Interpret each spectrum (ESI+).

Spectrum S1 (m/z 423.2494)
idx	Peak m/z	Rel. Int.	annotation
1	109.025	175	C4H6NaO2+
2	110.035	143
3	121.104	134
4	123.042	172	C5H8NaO2+
5	123.064	134	C4H11O4+
6	128.118	131
7	155.100	146
8	188.912	122
9	189.129	160	C13H17O+
10	194.122	128
11	220.937	227
12	237.144	122	C12H22NaO3+ loss of C13H14O
13	247.068	114
14	279.157	999
15	280.165	676
16	281.169	798	C14H26NaO4+ loss of C11H10
17	282.169	242
18	285.945	117
19	288.923	131
20	303.238	128
21	310.212	117
22	315.178	140
23	318.661	119
24	323.217	114	C17H32NaO4+ loss of C8H4
25	331.216	160
26	339.223	184
27	345.238	117
28	351.206	128
29	352.101	181
30	358.279	114
31	361.174	122
32	385.184	119
33	400.803	175
34	408.876	114
35	420.285	411
36	421.241	172
Call: Ion formula probably C25H36NaO4+. Another ion of the same compound would help confirm this. It comes off at 400 s.

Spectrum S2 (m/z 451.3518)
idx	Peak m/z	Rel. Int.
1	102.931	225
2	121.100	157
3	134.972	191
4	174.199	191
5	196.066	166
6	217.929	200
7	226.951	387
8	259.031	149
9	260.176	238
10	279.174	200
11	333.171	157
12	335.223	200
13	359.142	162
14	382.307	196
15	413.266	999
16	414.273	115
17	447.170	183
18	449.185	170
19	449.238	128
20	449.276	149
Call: Ion formula probably C29H48NaO2+. Another ion of the same compound would help confirm this. It comes off at 608 s.

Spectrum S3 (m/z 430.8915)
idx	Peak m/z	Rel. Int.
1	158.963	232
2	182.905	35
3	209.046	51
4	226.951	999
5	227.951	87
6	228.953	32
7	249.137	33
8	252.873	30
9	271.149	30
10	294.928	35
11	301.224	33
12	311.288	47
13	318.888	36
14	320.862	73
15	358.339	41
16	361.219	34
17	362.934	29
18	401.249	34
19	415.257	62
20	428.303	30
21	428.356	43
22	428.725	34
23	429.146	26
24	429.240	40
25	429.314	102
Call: Likely inorganic or metal-containing ion. It comes off at 647 s.

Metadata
Organism or sample type: Cyanobacteria
Instrument: maXis
Preparation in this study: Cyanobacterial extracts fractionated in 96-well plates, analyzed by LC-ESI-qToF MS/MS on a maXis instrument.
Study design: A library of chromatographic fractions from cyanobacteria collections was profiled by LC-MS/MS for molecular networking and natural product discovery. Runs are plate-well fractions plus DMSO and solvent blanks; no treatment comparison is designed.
Method: LC-ESI-qToF MS/MS, maXis
Project: Cyanobacteria
